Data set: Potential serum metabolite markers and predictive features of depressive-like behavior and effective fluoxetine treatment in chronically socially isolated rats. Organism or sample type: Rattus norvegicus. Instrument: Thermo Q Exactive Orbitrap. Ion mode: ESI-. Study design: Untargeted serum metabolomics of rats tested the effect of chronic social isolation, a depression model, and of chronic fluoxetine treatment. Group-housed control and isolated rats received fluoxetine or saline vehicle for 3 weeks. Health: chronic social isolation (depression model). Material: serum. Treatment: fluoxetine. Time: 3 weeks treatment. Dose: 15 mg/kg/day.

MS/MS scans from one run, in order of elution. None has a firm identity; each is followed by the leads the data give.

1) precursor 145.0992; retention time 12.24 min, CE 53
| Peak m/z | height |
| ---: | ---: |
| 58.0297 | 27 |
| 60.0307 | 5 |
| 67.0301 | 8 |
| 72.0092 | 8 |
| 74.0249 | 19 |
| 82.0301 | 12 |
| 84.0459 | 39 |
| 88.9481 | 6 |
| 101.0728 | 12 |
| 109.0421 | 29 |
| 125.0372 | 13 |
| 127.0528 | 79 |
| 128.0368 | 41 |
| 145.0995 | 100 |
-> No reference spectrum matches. No formula scored well. The spectrum may be mixed.

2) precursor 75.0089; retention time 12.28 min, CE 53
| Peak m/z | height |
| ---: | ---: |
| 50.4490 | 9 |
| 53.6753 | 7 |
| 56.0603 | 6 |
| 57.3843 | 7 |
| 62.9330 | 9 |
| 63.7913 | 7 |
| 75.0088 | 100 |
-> The ion is C2H3O3-. This scan alone may not settle the call.

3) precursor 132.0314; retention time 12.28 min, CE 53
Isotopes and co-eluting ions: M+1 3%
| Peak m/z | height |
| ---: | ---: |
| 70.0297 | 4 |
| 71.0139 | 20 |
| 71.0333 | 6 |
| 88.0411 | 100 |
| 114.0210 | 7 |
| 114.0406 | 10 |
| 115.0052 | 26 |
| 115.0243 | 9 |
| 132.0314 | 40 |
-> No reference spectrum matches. No formula scored well. Neutral losses: NH3 to 115.0052, CO2 to 88.0411.

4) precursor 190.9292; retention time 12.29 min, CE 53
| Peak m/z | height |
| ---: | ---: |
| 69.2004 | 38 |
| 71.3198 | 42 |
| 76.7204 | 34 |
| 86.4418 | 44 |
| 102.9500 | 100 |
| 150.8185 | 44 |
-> Likely inorganic or metal-containing ion. This scan alone may not settle the call.

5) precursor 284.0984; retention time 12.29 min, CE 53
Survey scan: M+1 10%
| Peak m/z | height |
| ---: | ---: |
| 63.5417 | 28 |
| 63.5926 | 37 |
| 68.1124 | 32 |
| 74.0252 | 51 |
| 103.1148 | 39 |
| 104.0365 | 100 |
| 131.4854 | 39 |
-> Tentative composition C9H18NO9-. This scan alone may not settle the call. Much of the strong signal is not assigned to this ion.

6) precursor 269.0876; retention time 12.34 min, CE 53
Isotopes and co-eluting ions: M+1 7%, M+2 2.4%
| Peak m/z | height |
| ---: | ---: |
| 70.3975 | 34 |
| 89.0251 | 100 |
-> Tentative composition C9H17O9-. This scan alone may not settle the call.
Annotated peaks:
  89.0251 = C3H5O3-

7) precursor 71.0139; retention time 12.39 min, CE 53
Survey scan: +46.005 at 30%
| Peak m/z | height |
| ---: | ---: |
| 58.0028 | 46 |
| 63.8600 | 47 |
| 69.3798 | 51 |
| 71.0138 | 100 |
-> Tentative composition C3H3O2-. Another ion of the same compound would help confirm this. Much of the strong signal is not assigned to this ion.

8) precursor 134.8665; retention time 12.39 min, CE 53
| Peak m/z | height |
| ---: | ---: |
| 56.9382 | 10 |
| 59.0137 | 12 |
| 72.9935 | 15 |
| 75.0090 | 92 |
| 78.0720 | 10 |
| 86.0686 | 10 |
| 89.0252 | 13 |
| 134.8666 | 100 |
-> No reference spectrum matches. No formula scored well. The spectrum may be mixed.

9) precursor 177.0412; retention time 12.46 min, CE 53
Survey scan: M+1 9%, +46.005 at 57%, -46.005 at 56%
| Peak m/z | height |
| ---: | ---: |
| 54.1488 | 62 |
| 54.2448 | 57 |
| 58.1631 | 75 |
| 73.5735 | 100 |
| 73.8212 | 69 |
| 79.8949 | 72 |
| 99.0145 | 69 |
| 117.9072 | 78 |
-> Tentative composition C7H5N4O2-. Much of the strong signal is not assigned to this ion.

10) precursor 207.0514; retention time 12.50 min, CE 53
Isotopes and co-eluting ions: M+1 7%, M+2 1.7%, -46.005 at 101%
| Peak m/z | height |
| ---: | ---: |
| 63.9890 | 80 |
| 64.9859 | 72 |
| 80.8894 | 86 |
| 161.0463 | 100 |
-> Tentative composition C7H11O7-. This scan alone may not settle the call. Much of the strong signal is not assigned to this ion.

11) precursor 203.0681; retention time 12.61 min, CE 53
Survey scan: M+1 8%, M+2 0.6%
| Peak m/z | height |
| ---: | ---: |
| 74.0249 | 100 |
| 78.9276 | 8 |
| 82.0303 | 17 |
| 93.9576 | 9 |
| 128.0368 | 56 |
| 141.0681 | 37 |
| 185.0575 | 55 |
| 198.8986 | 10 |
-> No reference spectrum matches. No formula scored well. Neutral losses: H2O to 185.0575, C2H5NO2 to 128.0368, C5H7NO3 to 74.0249.

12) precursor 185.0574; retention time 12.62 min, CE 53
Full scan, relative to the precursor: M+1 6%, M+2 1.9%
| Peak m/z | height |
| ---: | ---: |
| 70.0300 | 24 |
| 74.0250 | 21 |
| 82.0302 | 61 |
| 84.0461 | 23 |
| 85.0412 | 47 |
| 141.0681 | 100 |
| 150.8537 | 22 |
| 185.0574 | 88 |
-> Likely formula C7H10N2O4 ([M-H]-, ion C7H9N2O4-).
Annotated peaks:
  185.0574 = C7H9N2O4- (precursor)
  141.0681 = C6H9N2O2- (loss of CO2)
  85.0412 = C3H5N2O-
  84.0461 = C4H6NO-
  82.0302 = C4H4NO-
  74.0250 = C2H4NO2-
  70.0300 = C3H4NO-
Ranked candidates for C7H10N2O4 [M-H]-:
  aspartyl-alanyl-diketopiperazine, CC1NC(=O)C(CC(=O)O)NC1=O 0.07
  O=C(O)CCC1NC(=O)CNC1=O 0.03
  other 0.90

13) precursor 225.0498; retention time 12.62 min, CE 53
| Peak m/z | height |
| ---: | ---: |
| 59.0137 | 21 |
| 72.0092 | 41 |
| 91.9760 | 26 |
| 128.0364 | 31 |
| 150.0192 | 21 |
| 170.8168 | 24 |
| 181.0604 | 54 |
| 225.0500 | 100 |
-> Tentative composition C7H10N2NaO5-. Another ion of the same compound would help confirm this. The spectrum may be mixed.
Annotated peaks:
  225.0500 = C7H10N2NaO5- (precursor)
  181.0604 = C6H10N2NaO3- (loss of CO2)
  150.0192 = C7H4NO3- (loss of H6NNaO2)
  128.0364 = C5H6NO3- (loss of C2H4NNaO2)
  72.0092 = C2H2NO2-
  59.0137 = C2H3O2-

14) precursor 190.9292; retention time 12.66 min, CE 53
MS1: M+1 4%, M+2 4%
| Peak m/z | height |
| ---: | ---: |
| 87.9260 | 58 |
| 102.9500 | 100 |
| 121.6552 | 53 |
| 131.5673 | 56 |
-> Likely inorganic or metal-containing ion. This scan alone may not settle the call.

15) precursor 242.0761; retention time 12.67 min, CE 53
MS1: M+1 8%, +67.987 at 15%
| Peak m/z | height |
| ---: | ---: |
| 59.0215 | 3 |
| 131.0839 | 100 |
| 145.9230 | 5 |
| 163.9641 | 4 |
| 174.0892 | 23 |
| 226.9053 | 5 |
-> Tentative composition C7H13N3NaO5-. Another ion of the same compound would help confirm this.
Annotated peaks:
  174.0892 = C6H12N3O3- (loss of CHNaO2)
  131.0839 = C5H11N2O2-

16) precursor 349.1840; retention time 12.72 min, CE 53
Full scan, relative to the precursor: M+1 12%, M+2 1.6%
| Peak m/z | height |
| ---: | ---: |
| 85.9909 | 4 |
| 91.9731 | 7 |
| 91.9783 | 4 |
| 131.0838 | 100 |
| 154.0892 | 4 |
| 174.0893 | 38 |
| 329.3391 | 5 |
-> The ion is C12H25N6O6-. This scan alone may not settle the call.
Annotated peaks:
  174.0893 = C6H12N3O3-
  131.0838 = C5H11N2O2-

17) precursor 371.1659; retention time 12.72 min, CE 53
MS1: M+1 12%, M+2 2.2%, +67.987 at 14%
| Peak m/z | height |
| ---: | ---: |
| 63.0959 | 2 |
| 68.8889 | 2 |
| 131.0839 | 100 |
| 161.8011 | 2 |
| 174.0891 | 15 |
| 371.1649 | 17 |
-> Tentative composition C12H24N6NaO6-. Another ion of the same compound would help confirm this.
Annotated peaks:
  371.1649 = C12H24N6NaO6- (precursor)
  174.0891 = C6H12N3O3-

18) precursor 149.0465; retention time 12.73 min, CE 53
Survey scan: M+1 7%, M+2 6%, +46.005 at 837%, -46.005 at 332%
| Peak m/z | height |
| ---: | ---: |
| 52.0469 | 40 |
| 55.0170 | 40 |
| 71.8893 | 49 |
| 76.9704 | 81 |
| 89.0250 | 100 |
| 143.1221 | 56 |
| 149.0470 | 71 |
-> Tentative composition C6H5N4O-. This scan alone may not settle the call. Much of the strong signal is not assigned to this ion.

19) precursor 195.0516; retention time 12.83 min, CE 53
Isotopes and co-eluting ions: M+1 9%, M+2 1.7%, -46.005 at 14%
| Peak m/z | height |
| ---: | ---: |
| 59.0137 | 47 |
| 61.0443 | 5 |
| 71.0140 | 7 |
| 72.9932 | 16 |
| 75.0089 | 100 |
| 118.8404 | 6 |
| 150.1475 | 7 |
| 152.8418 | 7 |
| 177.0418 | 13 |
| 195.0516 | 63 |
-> The ion is C6H11O7-.
Annotated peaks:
  195.0516 = C6H11O7- (precursor)
  177.0418 = C6H9O6- (loss of H2O)
  75.0089 = C2H3O3-
  72.9932 = C2HO3-
  71.0140 = C3H3O2-
  59.0137 = C2H3O2-

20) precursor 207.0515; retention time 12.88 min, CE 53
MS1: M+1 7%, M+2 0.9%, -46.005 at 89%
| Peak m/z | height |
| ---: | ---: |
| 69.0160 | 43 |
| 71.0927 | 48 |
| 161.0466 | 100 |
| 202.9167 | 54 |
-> The ion is C7H11O7-. This scan alone may not settle the call. Much of the strong signal is not assigned to this ion.

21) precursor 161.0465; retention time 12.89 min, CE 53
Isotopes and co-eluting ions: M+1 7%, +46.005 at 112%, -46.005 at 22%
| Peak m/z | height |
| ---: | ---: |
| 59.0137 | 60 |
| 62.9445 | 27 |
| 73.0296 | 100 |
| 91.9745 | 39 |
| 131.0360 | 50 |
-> Tentative composition C7H5N4O-.

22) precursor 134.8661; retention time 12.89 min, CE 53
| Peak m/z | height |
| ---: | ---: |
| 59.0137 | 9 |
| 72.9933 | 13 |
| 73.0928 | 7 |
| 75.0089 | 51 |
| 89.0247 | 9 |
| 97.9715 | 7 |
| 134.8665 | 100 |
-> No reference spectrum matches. No formula scored well. The spectrum may be mixed.

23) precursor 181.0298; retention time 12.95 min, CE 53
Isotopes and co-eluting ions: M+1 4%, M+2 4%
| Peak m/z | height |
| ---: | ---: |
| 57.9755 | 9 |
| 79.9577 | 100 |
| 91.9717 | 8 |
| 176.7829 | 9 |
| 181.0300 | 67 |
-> Likely inorganic or metal-containing ion.

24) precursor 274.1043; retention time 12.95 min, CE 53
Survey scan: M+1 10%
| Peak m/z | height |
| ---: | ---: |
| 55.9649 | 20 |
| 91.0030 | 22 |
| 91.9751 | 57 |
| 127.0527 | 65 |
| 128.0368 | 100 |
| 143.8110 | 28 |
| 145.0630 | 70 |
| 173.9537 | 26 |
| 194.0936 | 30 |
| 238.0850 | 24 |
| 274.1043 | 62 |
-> Tentative composition C10H16N3O6-. This scan alone may not settle the call.

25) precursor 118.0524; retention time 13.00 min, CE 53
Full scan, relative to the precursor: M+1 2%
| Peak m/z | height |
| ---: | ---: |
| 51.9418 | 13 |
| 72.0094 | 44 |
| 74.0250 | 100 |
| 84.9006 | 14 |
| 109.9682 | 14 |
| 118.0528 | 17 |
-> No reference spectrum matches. No formula scored well.
